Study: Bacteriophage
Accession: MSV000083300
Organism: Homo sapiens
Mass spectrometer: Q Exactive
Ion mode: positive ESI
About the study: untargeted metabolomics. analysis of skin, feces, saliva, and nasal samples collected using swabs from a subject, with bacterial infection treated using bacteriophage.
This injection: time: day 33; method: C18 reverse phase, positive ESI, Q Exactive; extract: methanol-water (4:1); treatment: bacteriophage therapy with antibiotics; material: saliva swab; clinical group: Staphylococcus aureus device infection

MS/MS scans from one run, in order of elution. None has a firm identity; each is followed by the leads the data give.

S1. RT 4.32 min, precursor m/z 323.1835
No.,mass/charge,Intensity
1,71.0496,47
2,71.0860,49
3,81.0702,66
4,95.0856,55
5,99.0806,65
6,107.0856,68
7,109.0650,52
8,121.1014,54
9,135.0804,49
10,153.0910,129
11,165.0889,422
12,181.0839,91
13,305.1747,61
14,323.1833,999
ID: By mass alone: 135.0804 C9H11O+, 121.1014 C9H13+, 109.0650 C7H9O+, 107.0856 C8H11+, 99.0806 C6H11O+, 95.0856 C7H11+, 81.0702 C6H9+, 71.0860 C5H11+, 71.0496 C4H7O+. Formula candidates: C16H28NaO5+ (score 0.32, explains 91%). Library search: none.

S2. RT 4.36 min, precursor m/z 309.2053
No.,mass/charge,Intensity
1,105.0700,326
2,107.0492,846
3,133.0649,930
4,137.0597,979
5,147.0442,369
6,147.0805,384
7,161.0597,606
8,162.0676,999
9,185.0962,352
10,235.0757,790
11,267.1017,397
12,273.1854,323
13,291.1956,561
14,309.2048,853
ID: Tentative composition C18H29O4+. A better scan would help confirm this.
Assigned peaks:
- 105.0700 = C8H9+
- 107.0492 = C7H7O+
- 133.0649 = C9H9O+
- 137.0597 = C8H9O2+
- 147.0442 = C9H7O2+
- 147.0805 = C10H11O+
- 161.0597 = C10H9O2+
- 162.0676 = C10H10O2+•
- 273.1854 = C18H25O2+ (2 H2O lost)
- 291.1956 = C18H27O3+ (H2O lost)
- 309.2048 = precursor

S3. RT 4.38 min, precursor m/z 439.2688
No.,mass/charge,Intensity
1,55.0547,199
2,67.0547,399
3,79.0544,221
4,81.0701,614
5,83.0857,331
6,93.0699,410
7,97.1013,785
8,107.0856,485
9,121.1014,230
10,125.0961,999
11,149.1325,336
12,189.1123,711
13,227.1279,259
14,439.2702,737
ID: Tentative composition C24H39O7+.
Assigned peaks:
- 55.0547 = C4H7+
- 67.0547 = C5H7+
- 79.0544 = C6H7+
- 81.0701 = C6H9+
- 83.0857 = C6H11+
- 93.0699 = C7H9+
- 97.1013 = C7H13+
- 107.0856 = C8H11+
- 121.1014 = C9H13+
- 125.0961 = C8H13O+
- 149.1325 = C11H17+
- 189.1123 = C9H17O4+
- 227.1279 = C12H19O4+
- 439.2702 = precursor

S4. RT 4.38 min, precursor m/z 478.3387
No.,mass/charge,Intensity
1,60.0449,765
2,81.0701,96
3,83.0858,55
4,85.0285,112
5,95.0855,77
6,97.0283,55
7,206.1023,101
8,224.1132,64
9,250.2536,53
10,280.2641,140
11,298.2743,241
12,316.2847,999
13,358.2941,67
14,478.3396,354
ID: Tentatively the lipid HexCer 18:0;O2 (C24H47NO8, [M+H]+).
Assigned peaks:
- 60.0449 = C2H6NO+
- 81.0701 = C6H9+
- 83.0858 = C6H11+
- 85.0285 = C4H5O2+
- 95.0855 = C7H11+
- 97.0283 = C5H5O2+
- 206.1023 = C8H16NO5+
- 224.1132 = C8H18NO6+
- 250.2536 = C17H32N+
- 280.2641 = C18H34NO+
- 298.2743 = C18H36NO2+
- 316.2847 = C18H38NO3+
- 478.3396 = precursor

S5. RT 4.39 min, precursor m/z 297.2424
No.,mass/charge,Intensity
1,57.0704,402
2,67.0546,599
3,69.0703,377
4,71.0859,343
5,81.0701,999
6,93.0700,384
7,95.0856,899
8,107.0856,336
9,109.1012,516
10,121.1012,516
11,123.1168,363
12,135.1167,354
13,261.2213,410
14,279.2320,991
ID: Tentatively the lipid FA 18:1;O2 (C18H34O4, [M+H-H2O]+).
Assigned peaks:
- 57.0704 = C4H9+
- 67.0546 = C5H7+
- 69.0703 = C5H9+
- 71.0859 = C5H11+
- 81.0701 = C6H9+
- 93.0700 = C7H9+
- 95.0856 = C7H11+
- 107.0856 = C8H11+
- 109.1012 = C8H13+
- 121.1012 = C9H13+
- 123.1168 = C9H15+
- 135.1167 = C10H15+
- 261.2213 = C18H29O+ (2 H2O lost)
- 279.2320 = C18H31O2+ (H2O lost)

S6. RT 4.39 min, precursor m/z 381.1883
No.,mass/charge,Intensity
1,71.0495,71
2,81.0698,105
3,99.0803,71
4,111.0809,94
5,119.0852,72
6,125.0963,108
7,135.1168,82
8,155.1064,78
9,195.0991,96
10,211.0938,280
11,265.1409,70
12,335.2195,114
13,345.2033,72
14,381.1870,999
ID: By mass alone: 155.1064 C9H15O2+, 135.1168 C10H15+, 125.0963 C8H13O+, 119.0852 C9H11+, 111.0809 C7H11O+, 99.0803 C6H11O+, 81.0698 C6H9+, 71.0495 C4H7O+. No confident formula. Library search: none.

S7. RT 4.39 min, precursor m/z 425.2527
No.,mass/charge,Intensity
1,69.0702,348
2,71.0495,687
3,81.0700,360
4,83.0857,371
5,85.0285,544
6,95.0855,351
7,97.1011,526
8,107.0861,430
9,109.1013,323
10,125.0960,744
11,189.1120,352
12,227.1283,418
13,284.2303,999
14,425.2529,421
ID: By mass alone: 125.0960 C8H13O+, 109.1013 C8H13+, 107.0861 C8H11+, 97.1011 C7H13+, 95.0855 C7H11+, 85.0285 C4H5O2+, 83.0857 C6H11+, 81.0700 C6H9+, 71.0495 C4H7O+, 69.0702 C5H9+. No confident formula. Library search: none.

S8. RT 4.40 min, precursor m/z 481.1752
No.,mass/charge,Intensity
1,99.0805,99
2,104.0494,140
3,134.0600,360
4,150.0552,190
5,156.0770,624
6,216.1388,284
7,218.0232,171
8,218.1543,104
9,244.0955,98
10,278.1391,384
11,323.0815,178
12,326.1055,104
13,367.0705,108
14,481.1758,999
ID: Likely formula C21H28N4O7S ([M+H]+, ion C21H29N4O7S+).
Assigned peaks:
- 99.0805 = C6H11O+
- 104.0494 = C7H6N+
- 134.0600 = C8H8NO+
- 150.0552 = C8H8NO2+
- 156.0770 = C6H10N3O2+
- 216.1388 = C14H18NO+
- 218.1543 = C14H20NO+
- 278.1391 = C15H20NO4+
- 323.0815 = C13H15N4O4S+
- 326.1055 = C15H20NO5S+
- 367.0705 = C14H15N4O6S+
- 481.1758 = precursor

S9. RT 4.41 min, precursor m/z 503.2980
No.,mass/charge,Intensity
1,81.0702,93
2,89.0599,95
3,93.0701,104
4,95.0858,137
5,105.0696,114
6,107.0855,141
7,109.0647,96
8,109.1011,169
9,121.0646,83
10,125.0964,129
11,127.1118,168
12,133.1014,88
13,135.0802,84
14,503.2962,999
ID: Tentative composition C27H44NaO7+. A better scan would help confirm this.
Assigned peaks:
- 81.0702 = C6H9+
- 93.0701 = C7H9+
- 95.0858 = C7H11+
- 105.0696 = C8H9+
- 107.0855 = C8H11+
- 109.0647 = C7H9O+
- 109.1011 = C8H13+
- 121.0646 = C8H9O+
- 125.0964 = C8H13O+
- 127.1118 = C8H15O+
- 133.1014 = C10H13+
- 135.0802 = C9H11O+
- 503.2962 = precursor

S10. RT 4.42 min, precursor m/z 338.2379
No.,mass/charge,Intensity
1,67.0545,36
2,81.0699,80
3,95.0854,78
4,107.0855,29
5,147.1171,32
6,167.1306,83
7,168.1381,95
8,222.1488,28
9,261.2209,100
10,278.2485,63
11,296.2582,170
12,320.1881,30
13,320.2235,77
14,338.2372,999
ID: By mass alone: 147.1171 C11H15+, 107.0855 C8H11+, 95.0854 C7H11+, 81.0699 C6H9+, 67.0545 C5H7+. No confident formula. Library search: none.

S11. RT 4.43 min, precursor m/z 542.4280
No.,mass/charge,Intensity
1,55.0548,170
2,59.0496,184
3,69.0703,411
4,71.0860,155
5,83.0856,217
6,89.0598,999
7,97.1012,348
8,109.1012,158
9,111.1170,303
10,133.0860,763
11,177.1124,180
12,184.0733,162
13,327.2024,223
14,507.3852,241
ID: Likely formula C27H56O9 ([M+NH4]+, ion C27H60NO9+). Likely class: Organooxygen compounds.
Ranked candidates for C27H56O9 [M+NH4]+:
- CCCCCCCCCCCC(O)COCCOCCOCCOCCOCCOCCOCCO (in silico) 9%
- CCCCCCCCCCCCOCOCCOCCOCCOCCOCCOCCOCCO 5%
- none of these 86%
Assigned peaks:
- 55.0548 = C4H7+
- 59.0496 = C3H7O+
- 69.0703 = C5H9+
- 71.0860 = C5H11+
- 83.0856 = C6H11+
- 89.0598 = C4H9O2+
- 97.1012 = C7H13+
- 109.1012 = C8H13+
- 111.1170 = C8H15+
- 133.0860 = C6H13O3+
- 177.1124 = C8H17O4+
- 184.0733 = C9H12O4+•
- 327.2024 = C14H31O8+

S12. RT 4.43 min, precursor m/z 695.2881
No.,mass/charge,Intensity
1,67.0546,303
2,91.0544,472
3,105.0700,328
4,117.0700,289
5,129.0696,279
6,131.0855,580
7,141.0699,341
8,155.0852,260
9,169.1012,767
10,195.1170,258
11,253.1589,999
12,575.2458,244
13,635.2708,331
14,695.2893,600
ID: Likely formula C32H48O15 ([M+Na]+, ion C32H48NaO15+). This ion alone may not settle the call.
Assigned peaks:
- 67.0546 = C5H7+
- 91.0544 = C7H7+
- 105.0700 = C8H9+
- 117.0700 = C9H9+
- 129.0696 = C10H9+
- 131.0855 = C10H11+
- 141.0699 = C11H9+
- 155.0852 = C12H11+
- 169.1012 = C13H13+
- 195.1170 = C15H15+
- 253.1589 = C18H21O+
- 575.2458 = C28H40NaO11+
- 635.2708 = C32H43O13+ (H5NaO2 lost)
- 695.2893 = precursor

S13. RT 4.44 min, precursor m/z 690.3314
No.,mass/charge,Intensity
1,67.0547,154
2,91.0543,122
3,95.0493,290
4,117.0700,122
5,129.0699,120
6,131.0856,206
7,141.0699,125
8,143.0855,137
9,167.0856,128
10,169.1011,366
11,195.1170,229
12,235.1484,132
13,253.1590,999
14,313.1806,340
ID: Likely formula C32H48O15 ([M+NH4]+, ion C32H52NO15+).
Assigned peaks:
- 67.0547 = C5H7+
- 91.0543 = C7H7+
- 95.0493 = C6H7O+
- 117.0700 = C9H9+
- 129.0699 = C10H9+
- 131.0856 = C10H11+
- 141.0699 = C11H9+
- 143.0855 = C11H11+
- 167.0856 = C13H11+
- 169.1011 = C13H13+
- 195.1170 = C15H15+
- 235.1484 = C18H19+
- 253.1590 = C18H21O+
- 313.1806 = C20H25O3+

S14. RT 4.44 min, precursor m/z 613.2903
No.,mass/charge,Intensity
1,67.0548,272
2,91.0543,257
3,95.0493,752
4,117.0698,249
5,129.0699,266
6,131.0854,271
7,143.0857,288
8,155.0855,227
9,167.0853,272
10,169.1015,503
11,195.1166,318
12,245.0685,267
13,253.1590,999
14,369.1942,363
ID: By mass alone: 169.1015 C13H13+, 155.0855 C12H11+, 143.0857 C11H11+, 131.0854 C10H11+, 129.0699 C10H9+, 117.0698 C9H9+, 95.0493 C6H7O+, 91.0543 C7H7+, 67.0548 C5H7+. Formula candidates: C36H41N2O7+ (score 0.11, explains 100%). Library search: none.

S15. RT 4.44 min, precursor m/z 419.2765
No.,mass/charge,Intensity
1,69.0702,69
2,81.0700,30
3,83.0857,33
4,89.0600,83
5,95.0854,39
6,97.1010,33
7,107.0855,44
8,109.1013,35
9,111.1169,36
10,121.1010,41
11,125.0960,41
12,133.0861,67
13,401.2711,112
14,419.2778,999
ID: By mass alone: 133.0861 C6H13O3+, 125.0960 C8H13O+, 121.1010 C9H13+, 111.1169 C8H15+, 109.1013 C8H13+, 107.0855 C8H11+, 97.1010 C7H13+, 95.0854 C7H11+, 89.0600 C4H9O2+, 83.0857 C6H11+, 81.0700 C6H9+, 69.0702 C5H9+. No confident formula. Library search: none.

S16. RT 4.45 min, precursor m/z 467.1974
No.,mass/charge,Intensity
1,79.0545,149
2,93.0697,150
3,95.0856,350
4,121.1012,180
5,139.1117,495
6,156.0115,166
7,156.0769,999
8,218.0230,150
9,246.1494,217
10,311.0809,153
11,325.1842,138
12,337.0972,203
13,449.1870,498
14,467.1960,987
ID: Losses from the precursor: H2O to 449.1870. By mass alone: 156.0769 C6H10N3O2+, 139.1117 C9H15O+, 121.1012 C9H13+, 95.0856 C7H11+, 93.0697 C7H9+, 79.0545 C6H7+. Formula candidates: C21H31N4O6S+ (score 0.10, explains 100%). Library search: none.

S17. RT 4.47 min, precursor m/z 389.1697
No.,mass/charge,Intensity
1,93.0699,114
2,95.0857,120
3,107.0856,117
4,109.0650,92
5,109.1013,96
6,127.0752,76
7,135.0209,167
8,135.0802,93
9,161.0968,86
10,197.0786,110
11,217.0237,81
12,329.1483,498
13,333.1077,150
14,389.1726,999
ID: Likely formula C16H31O7P ([M+Na]+, ion C16H31NaO7P+). A better scan would help confirm this.
Assigned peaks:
- 93.0699 = C7H9+
- 95.0857 = C7H11+
- 107.0856 = C8H11+
- 109.0650 = C7H9O+
- 109.1013 = C8H13+
- 127.0752 = C7H11O2+
- 135.0802 = C9H11O+
- 161.0968 = C11H13O+
- 197.0786 = C8H14NaO4+
- 217.0237 = C6H11NaO5P+
- 329.1483 = C14H27NaO5P+ (C2H4O2 lost)
- 333.1077 = C12H23NaO7P+ (C4H8 lost)
- 389.1726 = precursor

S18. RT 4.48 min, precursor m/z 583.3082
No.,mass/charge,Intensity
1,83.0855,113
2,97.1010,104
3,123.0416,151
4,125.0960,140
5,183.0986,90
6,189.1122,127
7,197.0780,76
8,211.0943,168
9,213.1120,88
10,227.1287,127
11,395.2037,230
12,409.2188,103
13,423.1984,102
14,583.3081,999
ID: Tentative composition C28H48NaO11+.
Assigned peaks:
- 83.0855 = C6H11+
- 97.1010 = C7H13+
- 123.0416 = C5H8NaO2+
- 125.0960 = C8H13O+
- 183.0986 = C8H16NaO3+
- 189.1122 = C9H17O4+
- 197.0780 = C8H14NaO4+
- 211.0943 = C9H16NaO4+
- 213.1120 = C11H17O4+
- 227.1287 = C12H19O4+
- 395.2037 = C19H32NaO7+
- 409.2188 = C20H34NaO7+
- 423.1984 = C20H32NaO8+
- 583.3081 = precursor

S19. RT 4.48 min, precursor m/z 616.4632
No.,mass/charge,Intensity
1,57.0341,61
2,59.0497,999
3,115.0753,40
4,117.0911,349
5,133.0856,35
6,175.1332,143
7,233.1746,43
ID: Likely PPG (10), CC(O)COC(C)COC(C)COC(C)COC(C)COC(C)COC(C)COC(C)COC(C)COC(C)CO (C30H62O11, [M+NH4]+). Likely class: Organooxygen compounds.
Ranked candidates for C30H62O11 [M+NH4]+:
- PPG (10), CC(O)COC(C)COC(C)COC(C)COC(C)COC(C)COC(C)COC(C)COC(C)COC(C)CO 81%
- CC(O)COC(C)COC(C)COC(C)COC(C)COCC(C)OCC(C)OCC(C)OCC(C)OCC(C)O 6%
- none of these 13%
Assigned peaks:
- 57.0341 = C3H5O+
- 59.0497 = C3H7O+
- 115.0753 = C6H11O2+
- 117.0911 = C6H13O2+
- 175.1332 = C9H19O3+
- 233.1746 = C12H25O4+

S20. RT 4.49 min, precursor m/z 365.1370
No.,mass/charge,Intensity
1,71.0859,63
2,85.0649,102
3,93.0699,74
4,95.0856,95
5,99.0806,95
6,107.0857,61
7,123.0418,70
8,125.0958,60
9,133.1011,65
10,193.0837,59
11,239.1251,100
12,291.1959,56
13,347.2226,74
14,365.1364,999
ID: Tentative composition C20H22NaO5+. A better scan would help confirm this.
Assigned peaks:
- 71.0859 = C5H11+
- 85.0649 = C5H9O+
- 93.0699 = C7H9+
- 95.0856 = C7H11+
- 99.0806 = C6H11O+
- 107.0857 = C8H11+
- 123.0418 = C5H8NaO2+
- 125.0958 = C8H13O+
- 133.1011 = C10H13+
- 193.0837 = C9H14NaO3+
- 365.1364 = precursor

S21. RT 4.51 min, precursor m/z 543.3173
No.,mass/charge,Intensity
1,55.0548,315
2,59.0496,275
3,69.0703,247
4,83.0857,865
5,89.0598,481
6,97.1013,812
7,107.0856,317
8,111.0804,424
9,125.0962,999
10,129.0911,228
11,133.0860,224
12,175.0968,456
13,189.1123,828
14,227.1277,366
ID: Tentative composition C28H47O10+. A better scan would help confirm this.
Assigned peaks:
- 55.0548 = C4H7+
- 59.0496 = C3H7O+
- 69.0703 = C5H9+
- 83.0857 = C6H11+
- 89.0598 = C4H9O2+
- 97.1013 = C7H13+
- 107.0856 = C8H11+
- 111.0804 = C7H11O+
- 125.0962 = C8H13O+
- 129.0911 = C7H13O2+
- 133.0860 = C6H13O3+
- 175.0968 = C8H15O4+
- 189.1123 = C9H17O4+
- 227.1277 = C12H19O4+

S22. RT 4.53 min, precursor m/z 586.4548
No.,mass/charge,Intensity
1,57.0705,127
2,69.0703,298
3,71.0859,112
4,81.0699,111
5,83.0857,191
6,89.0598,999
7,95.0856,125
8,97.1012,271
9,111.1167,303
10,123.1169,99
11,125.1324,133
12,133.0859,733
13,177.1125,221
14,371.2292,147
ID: Tentatively CCCCCCCCCCCOCCOCCOCCOCCOCCOCCOCCOCCOCCO or a related isomer (C29H60O10, [M+NH4]+).
Ranked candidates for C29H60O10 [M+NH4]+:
- CCCCCCCCCCCC(O)COCCOCCOCCOCCOCCOCCOCCOCCO (in silico) 11%
- CCCCCCCCCCCOCCOCCOCCOCCOCCOCCOCCOCCOCCO 5%
- none of these 84%
Assigned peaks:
- 57.0705 = C4H9+
- 69.0703 = C5H9+
- 71.0859 = C5H11+
- 81.0699 = C6H9+
- 83.0857 = C6H11+
- 89.0598 = C4H9O2+
- 95.0856 = C7H11+
- 97.1012 = C7H13+
- 111.1167 = C8H15+
- 123.1169 = C9H15+
- 125.1324 = C9H17+
- 133.0859 = C6H13O3+
- 177.1125 = C8H17O4+
- 371.2292 = C16H35O9+

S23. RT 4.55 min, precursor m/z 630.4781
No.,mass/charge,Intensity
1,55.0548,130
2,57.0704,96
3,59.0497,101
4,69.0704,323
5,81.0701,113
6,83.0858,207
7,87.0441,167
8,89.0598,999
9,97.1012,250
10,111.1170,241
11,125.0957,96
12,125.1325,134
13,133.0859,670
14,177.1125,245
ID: Tentatively CCCCCCCCCCCOCCOCCOCCOCCOCCOCCOCCOCCOCCOCCO or a related isomer (C31H64O11, [M+NH4]+).
Ranked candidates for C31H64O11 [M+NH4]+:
- CCCCCCCCCCCC(O)COCCOCCOCCOCCOCCOCCOCCOCCOCCO (in silico) 7%
- CCCCCCCCCCCOCCOCCOCCOCCOCCOCCOCCOCCOCCOCCO 3%
- none of these 90%
Assigned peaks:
- 55.0548 = C4H7+
- 57.0704 = C4H9+
- 59.0497 = C3H7O+
- 69.0704 = C5H9+
- 81.0701 = C6H9+
- 83.0858 = C6H11+
- 87.0441 = C4H7O2+
- 89.0598 = C4H9O2+
- 97.1012 = C7H13+
- 111.1170 = C8H15+
- 125.0957 = C8H13O+
- 125.1325 = C9H17+
- 133.0859 = C6H13O3+
- 177.1125 = C8H17O4+

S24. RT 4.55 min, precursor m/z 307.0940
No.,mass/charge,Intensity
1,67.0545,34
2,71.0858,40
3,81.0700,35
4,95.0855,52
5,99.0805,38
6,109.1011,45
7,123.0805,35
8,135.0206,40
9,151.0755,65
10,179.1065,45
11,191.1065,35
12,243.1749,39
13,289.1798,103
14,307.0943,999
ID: Tentative composition C17H16NaO4+.
Assigned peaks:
- 67.0545 = C5H7+
- 71.0858 = C5H11+
- 81.0700 = C6H9+
- 95.0855 = C7H11+
- 99.0805 = C6H11O+
- 123.0805 = C8H11O+
- 151.0755 = C9H11O2+
- 307.0943 = precursor

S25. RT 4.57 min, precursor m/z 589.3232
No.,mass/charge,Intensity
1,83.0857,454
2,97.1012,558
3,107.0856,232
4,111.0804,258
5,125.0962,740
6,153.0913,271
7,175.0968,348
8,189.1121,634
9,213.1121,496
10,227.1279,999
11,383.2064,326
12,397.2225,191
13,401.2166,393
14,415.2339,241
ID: Tentative composition C29H49O12+.
Assigned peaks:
- 83.0857 = C6H11+
- 97.1012 = C7H13+
- 107.0856 = C8H11+
- 111.0804 = C7H11O+
- 125.0962 = C8H13O+
- 153.0913 = C9H13O2+
- 175.0968 = C8H15O4+
- 189.1121 = C9H17O4+
- 213.1121 = C11H17O4+
- 227.1279 = C12H19O4+
- 383.2064 = C20H31O7+
- 397.2225 = C21H33O7+
- 401.2166 = C20H33O8+
- 415.2339 = C21H35O8+

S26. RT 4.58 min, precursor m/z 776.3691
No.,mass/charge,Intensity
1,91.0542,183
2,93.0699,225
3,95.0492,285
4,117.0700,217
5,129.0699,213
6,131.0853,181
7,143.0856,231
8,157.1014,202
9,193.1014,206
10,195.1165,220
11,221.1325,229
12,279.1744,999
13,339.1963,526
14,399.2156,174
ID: Likely formula C36H54O17 ([M+NH4]+, ion C36H58NO17+).
Assigned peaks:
- 91.0542 = C7H7+
- 93.0699 = C7H9+
- 95.0492 = C6H7O+
- 117.0700 = C9H9+
- 129.0699 = C10H9+
- 131.0853 = C10H11+
- 143.0856 = C11H11+
- 157.1014 = C12H13+
- 193.1014 = C15H13+
- 195.1165 = C15H15+
- 221.1325 = C17H17+
- 279.1744 = C20H23O+
- 339.1963 = C22H27O3+
- 399.2156 = C24H31O5+

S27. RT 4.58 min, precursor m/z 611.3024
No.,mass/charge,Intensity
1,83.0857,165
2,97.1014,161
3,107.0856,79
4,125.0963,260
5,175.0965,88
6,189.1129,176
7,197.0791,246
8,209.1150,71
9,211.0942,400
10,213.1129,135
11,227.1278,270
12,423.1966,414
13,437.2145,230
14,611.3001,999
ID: By mass alone: 125.0963 C8H13O+, 107.0856 C8H11+, 97.1014 C7H13+, 83.0857 C6H11+. No confident formula. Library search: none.

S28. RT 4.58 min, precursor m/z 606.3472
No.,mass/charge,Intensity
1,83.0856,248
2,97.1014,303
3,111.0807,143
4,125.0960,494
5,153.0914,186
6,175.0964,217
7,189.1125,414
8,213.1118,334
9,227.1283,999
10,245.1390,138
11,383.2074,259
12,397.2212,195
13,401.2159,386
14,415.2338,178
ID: Tentative composition C29H52NO12+.
Assigned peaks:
- 83.0856 = C6H11+
- 97.1014 = C7H13+
- 111.0807 = C7H11O+
- 125.0960 = C8H13O+
- 153.0914 = C9H13O2+
- 175.0964 = C8H15O4+
- 189.1125 = C9H17O4+
- 213.1118 = C11H17O4+
- 227.1283 = C12H19O4+
- 245.1390 = C12H21O5+
- 383.2074 = C20H31O7+
- 397.2212 = C21H33O7+
- 415.2338 = C21H35O8+

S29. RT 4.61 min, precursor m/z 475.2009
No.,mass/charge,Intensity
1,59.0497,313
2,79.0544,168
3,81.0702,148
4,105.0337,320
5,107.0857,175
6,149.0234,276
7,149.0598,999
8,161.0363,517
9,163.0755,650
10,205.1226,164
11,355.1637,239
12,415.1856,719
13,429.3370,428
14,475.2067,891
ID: By mass alone: 107.0857 C8H11+, 81.0702 C6H9+, 79.0544 C6H7+, 59.0497 C3H7O+. No confident formula. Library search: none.
